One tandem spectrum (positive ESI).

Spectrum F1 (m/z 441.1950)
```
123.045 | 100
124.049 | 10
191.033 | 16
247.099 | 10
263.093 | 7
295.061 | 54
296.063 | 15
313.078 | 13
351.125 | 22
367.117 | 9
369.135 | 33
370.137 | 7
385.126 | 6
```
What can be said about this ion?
C25H29O7+; most likely C25H28O7 as [M+H]+. No structure assigned. tR 3.0 min.
Peaks: 123.045 C7H7O2+ | 191.033 C10H7O4+ | 247.099 C14H15O4+ | 263.093 C14H15O5+ | 295.061 C17H11O5+ | 351.125 C21H19O5+ loss of C4H10O2 | 367.117 C21H19O6+ loss of C4H10O | 369.135 C21H21O6+ loss of C4H8O | 385.126 C21H21O7+ loss of C4H8

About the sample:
Acquired on: Maxis II HD Bruker q-TOF
Run details: material: decanedioic acid; run type: standard
Project: NIH NGC Natural Products 2406 Standards analyzed by untargeted LC-MS/MS in positive ionization mode - part 1
Repository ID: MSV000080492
